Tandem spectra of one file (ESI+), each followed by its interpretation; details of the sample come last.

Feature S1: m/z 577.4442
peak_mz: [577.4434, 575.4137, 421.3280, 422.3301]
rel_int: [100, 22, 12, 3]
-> The ion is C33H62NaO6+. This scan alone may not settle the call. Retention time: 7.3 min.

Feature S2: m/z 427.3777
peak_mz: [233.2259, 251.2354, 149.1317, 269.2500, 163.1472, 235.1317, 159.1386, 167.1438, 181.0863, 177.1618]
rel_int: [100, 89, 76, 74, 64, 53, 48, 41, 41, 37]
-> [M+H]+ of C26H50O4; probably 2-hydroxy myristic acid-C12:0, CCCCCCCCCCCC(=O)OC(CCCCCCCCCCC)CC(=O)O or a near isomer. Retention time: 6.5 min.

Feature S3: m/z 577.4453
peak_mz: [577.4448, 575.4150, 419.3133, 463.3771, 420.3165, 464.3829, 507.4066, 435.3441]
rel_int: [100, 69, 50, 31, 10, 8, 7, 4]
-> Tentative composition C33H62NaO6+. This scan alone may not settle the call. Retention time: 6.8 min.

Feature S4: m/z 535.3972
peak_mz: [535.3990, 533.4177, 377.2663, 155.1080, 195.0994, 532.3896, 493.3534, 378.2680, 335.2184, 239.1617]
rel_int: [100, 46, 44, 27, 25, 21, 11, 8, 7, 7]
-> Tentative composition C30H56NaO6+. Retention time: 6.5 min.

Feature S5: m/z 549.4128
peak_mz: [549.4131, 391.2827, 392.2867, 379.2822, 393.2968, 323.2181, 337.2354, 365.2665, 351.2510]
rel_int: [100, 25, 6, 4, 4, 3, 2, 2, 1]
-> Tentative composition C31H58NaO6+. Retention time: 7.1 min.
Assigned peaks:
549.4131: C31H58NaO6+ precursor
393.2968: C22H42NaO4+
391.2827: C22H40NaO4+
379.2822: C21H40NaO4+
365.2665: C20H38NaO4+
351.2510: C19H36NaO4+
337.2354: C18H34NaO4+
323.2181: C17H32NaO4+

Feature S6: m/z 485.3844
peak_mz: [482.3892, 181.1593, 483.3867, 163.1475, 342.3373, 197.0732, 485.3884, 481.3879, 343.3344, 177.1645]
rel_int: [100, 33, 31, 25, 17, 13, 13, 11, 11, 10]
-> The ion is C28H53O6+. This scan alone may not settle the call. Much of the strong signal is not assigned to this ion. Retention time: 6.5 min.

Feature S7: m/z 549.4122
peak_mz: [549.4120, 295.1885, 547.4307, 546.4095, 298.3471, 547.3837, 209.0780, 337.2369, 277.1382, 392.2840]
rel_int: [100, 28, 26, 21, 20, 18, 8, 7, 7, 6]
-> Tentative composition C31H58NaO6+. This scan alone may not settle the call. Retention time: 6.8 min.

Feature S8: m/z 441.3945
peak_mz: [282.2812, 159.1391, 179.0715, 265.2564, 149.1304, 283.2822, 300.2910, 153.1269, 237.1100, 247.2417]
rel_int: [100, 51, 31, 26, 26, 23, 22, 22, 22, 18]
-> Likely formula C27H52O4 ([M+H]+, ion C27H53O4+). Much of the strong signal is not assigned to this ion. Retention time: 6.4 min.

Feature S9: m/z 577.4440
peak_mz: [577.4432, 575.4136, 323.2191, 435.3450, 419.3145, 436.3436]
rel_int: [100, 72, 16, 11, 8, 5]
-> Tentative composition C33H62NaO6+. Retention time: 7.2 min.

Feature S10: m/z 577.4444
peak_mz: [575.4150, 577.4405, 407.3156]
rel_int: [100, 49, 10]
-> The ion is C33H62NaO6+. This scan alone may not settle the call. Much of the strong signal is not assigned to this ion. Retention time: 7.4 min.

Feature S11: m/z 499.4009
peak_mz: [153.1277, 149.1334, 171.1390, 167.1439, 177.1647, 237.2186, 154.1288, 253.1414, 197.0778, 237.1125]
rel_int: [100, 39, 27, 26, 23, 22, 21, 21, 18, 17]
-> Tentative composition C29H55O6+. This scan alone may not settle the call. Retention time: 6.6 min.

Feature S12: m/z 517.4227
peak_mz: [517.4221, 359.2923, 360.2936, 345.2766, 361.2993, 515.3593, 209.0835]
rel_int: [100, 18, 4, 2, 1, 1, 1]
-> Likely formula C31H58O4 ([M+Na]+, ion C31H58NaO4+). Another ion of the same compound would help confirm this. Confidence 0.74. Retention time: 7.5 min.
Assigned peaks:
517.4221: C31H58NaO4+ precursor
359.2923: C22H40NaO2+
345.2766: C21H38NaO2+

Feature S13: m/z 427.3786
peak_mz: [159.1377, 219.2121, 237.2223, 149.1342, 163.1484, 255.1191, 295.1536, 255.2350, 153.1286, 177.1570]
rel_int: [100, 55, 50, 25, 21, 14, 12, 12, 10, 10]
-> The ion is C26H51O4+. This scan alone may not settle the call. Retention time: 6.8 min.

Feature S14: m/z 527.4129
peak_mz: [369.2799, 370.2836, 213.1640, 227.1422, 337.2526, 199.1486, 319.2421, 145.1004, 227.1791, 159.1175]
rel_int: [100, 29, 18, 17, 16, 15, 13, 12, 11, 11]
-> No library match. Formula: undetermined. Retention time: 6.7 min.

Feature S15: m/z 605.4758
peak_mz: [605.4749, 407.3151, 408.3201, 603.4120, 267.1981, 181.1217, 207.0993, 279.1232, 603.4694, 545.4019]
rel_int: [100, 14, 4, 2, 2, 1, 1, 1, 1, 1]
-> Tentative composition C35H66NaO6+. Retention time: 7.8 min.
Assigned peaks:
407.3151: C25H43O4+
207.0993: C10H16NaO3+
181.1217: C11H17O2+

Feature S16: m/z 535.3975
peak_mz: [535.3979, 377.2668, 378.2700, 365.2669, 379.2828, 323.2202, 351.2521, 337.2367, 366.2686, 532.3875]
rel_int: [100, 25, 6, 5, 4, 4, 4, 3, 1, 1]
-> Tentative composition C30H56NaO6+. Retention time: 6.9 min.
Assigned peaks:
535.3979: C30H56NaO6+ precursor
379.2828: C21H40NaO4+
377.2668: C21H38NaO4+
365.2669: C20H38NaO4+
351.2521: C21H35O4+
337.2367: C20H33O4+
323.2202: C17H32NaO4+

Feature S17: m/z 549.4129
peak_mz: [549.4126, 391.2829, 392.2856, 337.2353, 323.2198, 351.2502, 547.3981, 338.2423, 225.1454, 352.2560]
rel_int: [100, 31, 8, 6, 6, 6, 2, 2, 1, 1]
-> Tentative composition C31H58NaO6+. Retention time: 7.0 min.
Assigned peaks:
549.4126: C31H58NaO6+ precursor
391.2829: C22H40NaO4+
351.2502: C19H36NaO4+
337.2353: C18H34NaO4+
323.2198: C17H32NaO4+
225.1454: C11H22NaO3+

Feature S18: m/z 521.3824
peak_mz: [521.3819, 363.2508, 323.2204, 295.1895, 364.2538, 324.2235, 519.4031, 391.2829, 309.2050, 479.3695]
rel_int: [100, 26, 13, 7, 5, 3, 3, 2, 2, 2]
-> Likely formula C29H54O6 ([M+Na]+, ion C29H54NaO6+). This scan alone may not settle the call. Confidence 0.74. Retention time: 6.6 min.
Assigned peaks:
521.3819: C29H54NaO6+ precursor
479.3695: C27H52NaO5+ loss of C2H2O
391.2829: C22H40NaO4+
363.2508: C20H36NaO4+
323.2204: C17H32NaO4+
309.2050: C18H29O4+
295.1895: C17H27O4+

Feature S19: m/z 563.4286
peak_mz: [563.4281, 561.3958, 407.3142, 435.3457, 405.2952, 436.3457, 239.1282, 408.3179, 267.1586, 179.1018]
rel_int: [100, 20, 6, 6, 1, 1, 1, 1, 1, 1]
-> The ion is C32H60NaO6+. This scan alone may not settle the call. Retention time: 7.1 min.

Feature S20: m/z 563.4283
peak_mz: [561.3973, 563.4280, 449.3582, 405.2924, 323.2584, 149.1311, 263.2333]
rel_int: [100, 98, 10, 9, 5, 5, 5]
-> Tentative composition C32H60NaO6+. This scan alone may not settle the call. Retention time: 7.0 min.

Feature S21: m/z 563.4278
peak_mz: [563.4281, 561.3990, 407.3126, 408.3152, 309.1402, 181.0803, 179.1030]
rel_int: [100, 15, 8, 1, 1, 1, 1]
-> Tentative composition C32H60NaO6+. This scan alone may not settle the call. Retention time: 7.6 min.

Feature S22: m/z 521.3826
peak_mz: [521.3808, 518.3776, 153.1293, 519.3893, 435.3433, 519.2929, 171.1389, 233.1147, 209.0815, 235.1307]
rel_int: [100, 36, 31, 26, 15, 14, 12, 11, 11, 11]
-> Tentative composition C29H54NaO6+. This scan alone may not settle the call. Retention time: 6.5 min.

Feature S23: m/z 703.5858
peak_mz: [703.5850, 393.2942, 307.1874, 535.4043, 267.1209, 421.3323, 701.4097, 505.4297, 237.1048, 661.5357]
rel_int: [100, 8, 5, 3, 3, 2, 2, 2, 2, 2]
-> Tentative composition C42H80NaO6+. This scan alone may not settle the call. Retention time: 7.7 min.

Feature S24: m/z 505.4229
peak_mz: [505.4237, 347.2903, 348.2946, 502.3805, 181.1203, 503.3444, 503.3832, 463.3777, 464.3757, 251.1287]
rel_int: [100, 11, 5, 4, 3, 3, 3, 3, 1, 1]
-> The ion is C30H58NaO4+. Another ion of the same compound would help confirm this. Retention time: 7.6 min.

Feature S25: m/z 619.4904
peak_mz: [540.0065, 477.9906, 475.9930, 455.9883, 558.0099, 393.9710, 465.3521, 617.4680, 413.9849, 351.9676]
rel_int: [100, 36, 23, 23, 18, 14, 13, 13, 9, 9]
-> Tentative composition C36H68NaO6+. Another ion of the same compound would help confirm this. Retention time: 7.4 min.

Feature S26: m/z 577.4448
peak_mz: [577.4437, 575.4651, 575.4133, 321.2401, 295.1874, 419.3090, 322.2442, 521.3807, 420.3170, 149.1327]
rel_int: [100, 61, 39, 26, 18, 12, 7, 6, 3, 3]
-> Tentative composition C33H62NaO6+. This scan alone may not settle the call. Retention time: 6.6 min.

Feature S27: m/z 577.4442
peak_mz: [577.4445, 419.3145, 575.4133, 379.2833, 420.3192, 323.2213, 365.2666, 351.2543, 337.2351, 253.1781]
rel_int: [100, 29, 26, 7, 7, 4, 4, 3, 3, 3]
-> Likely formula C33H62O6 ([M+Na]+, ion C33H62NaO6+). Confidence 0.79. Retention time: 7.5 min.
Assigned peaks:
577.4445: C33H62NaO6+ precursor
419.3145: C24H44NaO4+
379.2833: C23H39O4+
365.2666: C20H38NaO4+
337.2351: C18H34NaO4+
323.2213: C19H31O4+
253.1781: C13H26NaO3+

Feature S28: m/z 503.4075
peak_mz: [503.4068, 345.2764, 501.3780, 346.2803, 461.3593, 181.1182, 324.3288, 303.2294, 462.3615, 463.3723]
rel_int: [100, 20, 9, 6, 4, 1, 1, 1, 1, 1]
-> Likely formula C30H56O4 ([M+Na]+, ion C30H56NaO4+). Confidence 0.84. Retention time: 7.3 min.
Possible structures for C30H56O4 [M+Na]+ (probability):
0.07 CCCCOC(=O)C(CC(C)C)C(C)CC1CCC(CC)(OC(=O)C(CC(C)C)C(C)C)CC1
0.05 10-nonanoyloxyhenicos-11-enoic acid, CCCCCCCCCC=CC(CCCCCCCCC(=O)O)OC(=O)CCCCCCCC
0.88 other
Assigned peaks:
503.4068: C30H56NaO4+ precursor
461.3593: C27H50NaO4+ loss of C3H6
345.2764: C21H38NaO2+
303.2294: C18H32NaO2+

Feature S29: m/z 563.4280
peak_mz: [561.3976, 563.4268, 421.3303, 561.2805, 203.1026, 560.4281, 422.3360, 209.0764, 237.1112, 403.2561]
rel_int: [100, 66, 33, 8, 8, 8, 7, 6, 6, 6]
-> Tentative composition C32H60NaO6+. This scan alone may not settle the call. Retention time: 6.6 min.

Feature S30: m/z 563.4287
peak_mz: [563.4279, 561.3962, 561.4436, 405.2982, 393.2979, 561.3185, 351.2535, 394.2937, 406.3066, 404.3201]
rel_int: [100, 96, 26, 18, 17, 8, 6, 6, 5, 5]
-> Tentative composition C32H60NaO6+. This scan alone may not settle the call. Retention time: 6.9 min.

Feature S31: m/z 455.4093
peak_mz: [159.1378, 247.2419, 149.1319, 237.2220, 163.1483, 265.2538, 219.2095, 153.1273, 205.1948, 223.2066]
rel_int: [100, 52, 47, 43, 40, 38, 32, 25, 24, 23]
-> Likely formula C28H54O4 ([M+H]+, ion C28H55O4+). Confidence 0.99. Retention time: 7.2 min.
Possible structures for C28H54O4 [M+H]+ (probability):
0.07 9-nonanoyloxynonadecanoic acid, CCCCCCCCCCC(CCCCCCCC(=O)O)OC(=O)CCCCCCCC
0.05 CCCCCCCCC(=O)OC(CCCCCCC)CCCCCCCCCCC(=O)O
0.05 CCCCCCCCCCCCCCCCC(CC(=O)O)OC(=O)CCCCCCCC (in silico)
0.05 3-icosanoyloxyoctanoic acid, CCCCCCCCCCCCCCCCCCCC(=O)OC(CCCCC)CC(=O)O
0.78 other
Assigned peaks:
247.2419: C18H31+
237.2220: C16H29O+
223.2066: C15H27O+
205.1948: C15H25+
163.1483: C12H19+
159.1378: C9H19O2+
153.1273: C10H17O+
149.1319: C11H17+

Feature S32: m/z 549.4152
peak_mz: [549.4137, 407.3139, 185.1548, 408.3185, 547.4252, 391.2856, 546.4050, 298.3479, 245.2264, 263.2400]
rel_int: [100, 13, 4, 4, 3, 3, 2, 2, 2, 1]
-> Tentative composition C33H57O6+. Retention time: 6.9 min.

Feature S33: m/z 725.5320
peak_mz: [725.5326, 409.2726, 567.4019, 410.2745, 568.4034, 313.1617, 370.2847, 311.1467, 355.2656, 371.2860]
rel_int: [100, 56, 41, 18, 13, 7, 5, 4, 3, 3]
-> Tentative composition C43H74NaO7+. This scan alone may not settle the call. Confidence 0.69. Retention time: 6.7 min.
Assigned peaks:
725.5326: C43H74NaO7+ precursor
567.4019: C34H56NaO5+
409.2726: C25H38NaO3+
313.1617: C14H26NaO6+
311.1467: C14H24NaO6+

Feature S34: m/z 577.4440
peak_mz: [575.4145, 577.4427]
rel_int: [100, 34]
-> Tentative composition C33H62NaO6+. This scan alone may not settle the call. Much of the strong signal is not assigned to this ion. Retention time: 7.7 min.

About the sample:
Acquired on: maXis
Preparation in this study: Chemically synthesized acyl ester mixtures; LC-MS/MS on Bruker maXis HD Q-ToF, Kinetex polar C18 column, water/acetonitrile with 0.1% formic acid gradient, positive mode.
Sample metadata: method: LC-MS/MS, maXis Q-ToF, positive mode; run type: standard; material: synthetic acyl ester mixture with fatty acid C9:0
Project: Synthetic mixtures of acyl esters
MassIVE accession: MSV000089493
